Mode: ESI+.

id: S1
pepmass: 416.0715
416.0693: 100 <precursor>
185.0535: 76 <C8H10FN2S+>
168.0666: 52 <C5H11FNO4+>
232.0287: 41 <C5H11FNO6S+>
181.0860: 14
170.0639: 11
355.0975: 10 <C15H15F2N3O5+•>
210.9201: 9
169.0693: 9
320.0977: 9
209.0292: 8
79.0351: 8 <C3H5F2+>
123.0310: 8 <C6H5NO2+•>
310.9791: 8
166.0989: 7
261.0909: 7 <C15H14FO3+>
132.0462: 7 <C5H7FNO2+>
150.1296: 7
370.1257: 7
225.0993: 7
299.1197: 6
171.0733: 6 <C8H9F2N2+>
224.0451: 6
127.9623: 6
334.9790: 6
339.7066: 6
351.0941: 6
379.1714: 6
125.0463: 6
413.0210: 6
192.0843: 6
208.8577: 6
226.0915: 6
175.0339: 5
177.0767: 5
186.0774: 5
Annotation: [M+H]+ of C16H15F2N3O6S; best candidate, uncertain: COc1cc[n+]([O-])c(CS(=O)(=O)c2nc3ccc(OC(F)F)cc3[nH]2)c1OC. A better scan would help confirm this. Eluted at 3.6 min.
Candidates for C16H15F2N3O6S [M+H]+, with the chance of each: COc1cc[n+]([O-])c(CS(=O)(=O)c2nc3ccc(OC(F)F)cc3[nH]2)c1OC (65%); none of these (35%)

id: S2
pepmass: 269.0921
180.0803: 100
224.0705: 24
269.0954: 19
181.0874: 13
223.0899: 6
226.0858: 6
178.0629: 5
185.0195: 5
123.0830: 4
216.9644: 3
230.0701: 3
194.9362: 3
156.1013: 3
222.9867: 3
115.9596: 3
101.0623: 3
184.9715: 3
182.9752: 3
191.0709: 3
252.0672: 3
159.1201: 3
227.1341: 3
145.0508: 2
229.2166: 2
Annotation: Mass differences fit CH3NO to 224.0705. Tentative formulas, best first: C15H13N2O3+ 0.97. Top candidate: [M+H]+ of C15H12N2O3. Assuming C15H13N2O3+: fragment formulas: 226.0858 C14H12NO2+, 224.0705 C14H10NO2+, 180.0803 C13H10N+. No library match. Eluted at 3.6 min.

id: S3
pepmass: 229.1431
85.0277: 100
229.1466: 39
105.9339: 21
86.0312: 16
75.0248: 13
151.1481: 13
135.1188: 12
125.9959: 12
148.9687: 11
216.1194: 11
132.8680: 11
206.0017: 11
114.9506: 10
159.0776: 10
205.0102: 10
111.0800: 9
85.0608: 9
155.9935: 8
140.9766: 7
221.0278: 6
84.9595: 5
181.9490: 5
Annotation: Ion formula probably C12H21O4+. Possibly formed in the source. Eluted at 3.7 min.

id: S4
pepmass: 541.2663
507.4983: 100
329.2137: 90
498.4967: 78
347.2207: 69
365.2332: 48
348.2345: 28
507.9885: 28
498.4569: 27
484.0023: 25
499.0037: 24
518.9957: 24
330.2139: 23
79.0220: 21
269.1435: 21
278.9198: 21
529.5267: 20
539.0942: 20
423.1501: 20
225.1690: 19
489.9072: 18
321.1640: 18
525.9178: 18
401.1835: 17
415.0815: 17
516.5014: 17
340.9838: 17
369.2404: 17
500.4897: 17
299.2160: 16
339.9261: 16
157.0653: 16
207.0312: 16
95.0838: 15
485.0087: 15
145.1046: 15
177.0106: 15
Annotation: Ion formula probably C27H41O11+. A better scan would help confirm this. Much of the strong signal is not assigned to this ion. Eluted at 3.8 min.

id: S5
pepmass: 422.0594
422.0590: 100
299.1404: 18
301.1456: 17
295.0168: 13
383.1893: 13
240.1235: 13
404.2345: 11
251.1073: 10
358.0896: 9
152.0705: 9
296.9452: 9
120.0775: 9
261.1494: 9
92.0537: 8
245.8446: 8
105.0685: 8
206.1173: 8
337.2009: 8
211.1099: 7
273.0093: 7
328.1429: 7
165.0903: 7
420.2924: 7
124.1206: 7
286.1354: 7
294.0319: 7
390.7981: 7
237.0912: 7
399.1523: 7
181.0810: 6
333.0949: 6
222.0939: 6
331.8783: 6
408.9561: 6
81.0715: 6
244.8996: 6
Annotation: Ion C16H15F2N3NaO5S+, likely [M+Na]+ of C16H15F2N3O5S; structure open. Eluted at 3.8 min.

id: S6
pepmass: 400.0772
400.0776: 100 <precursor>
152.0712: 12
336.1180: 11
138.0552: 10
122.0594: 9 <C7H8NO+>
168.0661: 7
321.0908: 6 <C15H13F2N3O3+•>
92.0501: 5
170.0828: 4
337.1164: 4
153.0779: 4 <C8H11NO2+•>
303.0845: 3
185.0491: 3
274.0785: 3 <C14H10F2N3O+>
304.0983: 2
217.0378: 2 <C8H8FNO5+•>
140.0743: 1 <C7H9FN2+•>
216.0312: 1
211.0763: 1
109.0614: 1 <C2H9N2O3+>
123.0710: 1
198.0619: 1
278.0769: 1
171.0798: 1 <C12H11O+>
93.0538: 1
137.0453: 1
281.1376: 1
282.0294: 1
168.0385: 1
197.0471: 1 <C6H13O5S+>
202.9217: 1
136.9939: 1
235.0616: 1
289.0621: 1
137.0653: 1
210.0461: 1
Annotation: Likely COc1ccnc(CS(=O)(=O)c2nc3ccc(OC(F)F)cc3[nH]2)c1OC (C16H15F2N3O5S, [M+H]+). Class: Benzimidazoles. Eluted at 3.8 min.
Candidates for C16H15F2N3O5S [M+H]+, with the chance of each: COc1ccnc(CS(=O)(=O)c2nc3ccc(OC(F)F)cc3[nH]2)c1OC (78%); none of these (22%)

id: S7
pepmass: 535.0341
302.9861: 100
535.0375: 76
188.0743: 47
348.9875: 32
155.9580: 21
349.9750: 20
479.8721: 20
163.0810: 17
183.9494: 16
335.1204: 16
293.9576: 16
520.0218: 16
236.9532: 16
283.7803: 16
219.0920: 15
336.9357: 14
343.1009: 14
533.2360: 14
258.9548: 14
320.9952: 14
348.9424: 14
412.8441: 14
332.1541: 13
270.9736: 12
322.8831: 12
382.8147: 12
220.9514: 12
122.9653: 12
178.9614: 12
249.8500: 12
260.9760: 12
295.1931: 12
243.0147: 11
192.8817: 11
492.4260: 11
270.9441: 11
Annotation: Reads as inorganic or metal-containing ion. Eluted at 3.9 min.

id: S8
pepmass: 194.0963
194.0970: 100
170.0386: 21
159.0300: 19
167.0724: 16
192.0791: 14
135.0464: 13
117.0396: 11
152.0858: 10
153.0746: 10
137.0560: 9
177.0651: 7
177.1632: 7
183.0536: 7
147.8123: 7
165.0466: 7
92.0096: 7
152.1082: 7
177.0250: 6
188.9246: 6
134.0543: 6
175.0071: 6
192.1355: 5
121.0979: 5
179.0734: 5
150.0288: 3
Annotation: Ion formula probably C14H12N+. A better scan would help confirm this. Eluted at 4.0 min.

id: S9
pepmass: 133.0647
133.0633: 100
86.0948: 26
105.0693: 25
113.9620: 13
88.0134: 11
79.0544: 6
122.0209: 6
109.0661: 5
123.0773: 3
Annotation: Mass differences fit CO to 105.0693. Small ions: 105.0693 C8H9+, 79.0544 C6H7+. No confident formula. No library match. Eluted at 4.1 min.

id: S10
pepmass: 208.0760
208.0754: 100 <precursor>
180.0805: 66 <C13H10N+>
189.0887: 6
131.0027: 5
168.0799: 5
148.0840: 5
142.9997: 5
149.0940: 5
181.0840: 5
158.9706: 4
179.9745: 4
110.0947: 4
180.0568: 4
97.1023: 4
138.1271: 3
Annotation: Ion C14H10NO+, likely [M+H]+ of C14H9NO; structure open. Eluted at 4.4 min.

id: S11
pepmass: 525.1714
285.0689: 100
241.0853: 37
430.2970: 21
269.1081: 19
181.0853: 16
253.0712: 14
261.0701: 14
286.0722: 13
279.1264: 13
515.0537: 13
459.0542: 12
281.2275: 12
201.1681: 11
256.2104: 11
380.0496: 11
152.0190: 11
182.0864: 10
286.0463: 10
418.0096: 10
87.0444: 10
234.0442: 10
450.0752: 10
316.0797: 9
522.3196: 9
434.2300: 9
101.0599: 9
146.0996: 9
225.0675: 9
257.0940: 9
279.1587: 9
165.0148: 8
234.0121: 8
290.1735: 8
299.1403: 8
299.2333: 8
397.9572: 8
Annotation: Small ions: 101.0599 C5H9O2+, 87.0444 C4H7O2+. No confident formula. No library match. Eluted at 4.5 min.

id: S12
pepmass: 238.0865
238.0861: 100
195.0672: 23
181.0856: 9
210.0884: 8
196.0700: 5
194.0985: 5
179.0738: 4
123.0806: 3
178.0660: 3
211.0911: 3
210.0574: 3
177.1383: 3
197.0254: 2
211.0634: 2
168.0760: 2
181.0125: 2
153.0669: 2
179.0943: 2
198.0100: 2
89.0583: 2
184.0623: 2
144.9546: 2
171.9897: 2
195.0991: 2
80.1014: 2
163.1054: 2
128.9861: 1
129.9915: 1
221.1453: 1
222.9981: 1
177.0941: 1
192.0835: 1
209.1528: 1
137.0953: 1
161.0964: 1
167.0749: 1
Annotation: Ion formula probably C15H12NO2+. Eluted at 4.6 min.

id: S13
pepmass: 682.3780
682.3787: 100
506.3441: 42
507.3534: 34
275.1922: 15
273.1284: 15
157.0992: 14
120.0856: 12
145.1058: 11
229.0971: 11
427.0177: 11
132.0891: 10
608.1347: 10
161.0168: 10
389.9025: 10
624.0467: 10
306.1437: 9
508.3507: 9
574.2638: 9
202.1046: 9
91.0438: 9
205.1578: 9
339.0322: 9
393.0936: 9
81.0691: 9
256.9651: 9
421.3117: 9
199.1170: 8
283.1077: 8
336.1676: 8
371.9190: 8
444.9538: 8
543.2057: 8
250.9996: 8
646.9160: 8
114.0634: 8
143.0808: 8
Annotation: Mass differences fit C6H8O6 to 506.3441. Small ions: 143.0808 C6H11N2O2+, 81.0691 C6H9+. No confident formula. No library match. Eluted at 4.6 min.

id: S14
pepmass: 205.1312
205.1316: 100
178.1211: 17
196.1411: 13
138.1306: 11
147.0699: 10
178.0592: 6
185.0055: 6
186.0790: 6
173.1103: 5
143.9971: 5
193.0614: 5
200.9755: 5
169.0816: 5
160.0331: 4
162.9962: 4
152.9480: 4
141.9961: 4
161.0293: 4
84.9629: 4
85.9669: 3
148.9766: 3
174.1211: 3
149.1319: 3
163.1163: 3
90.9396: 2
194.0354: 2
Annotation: The ion is C10H18N2NaO+. A better scan would help confirm this. Eluted at 4.7 min.

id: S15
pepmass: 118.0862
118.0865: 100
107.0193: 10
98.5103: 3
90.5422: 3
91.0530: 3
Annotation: Ion formula probably C5H12NO2+. A better scan would help confirm this. Eluted at 4.8 min.

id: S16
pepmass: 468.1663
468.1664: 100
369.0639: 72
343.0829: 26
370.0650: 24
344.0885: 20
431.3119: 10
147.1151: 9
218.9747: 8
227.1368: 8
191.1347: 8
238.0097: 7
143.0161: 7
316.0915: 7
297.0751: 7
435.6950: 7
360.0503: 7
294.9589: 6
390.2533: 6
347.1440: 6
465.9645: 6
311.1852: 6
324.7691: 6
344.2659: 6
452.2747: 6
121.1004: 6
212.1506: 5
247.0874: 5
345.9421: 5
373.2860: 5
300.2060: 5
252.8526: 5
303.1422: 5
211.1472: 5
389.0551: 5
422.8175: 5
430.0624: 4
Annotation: Ion C21H27N5NaO4S+, likely [M+Na]+ of C21H27N5O4S; structure open. Eluted at 4.9 min.

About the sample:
Organism: Homo sapiens
Instrument: maXis 4G
Preparation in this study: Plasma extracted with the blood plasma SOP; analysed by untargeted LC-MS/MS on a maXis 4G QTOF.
Clinical group: liver cirrhosis
Material: blood plasma
Dataset: Nobel twin study blood plasma
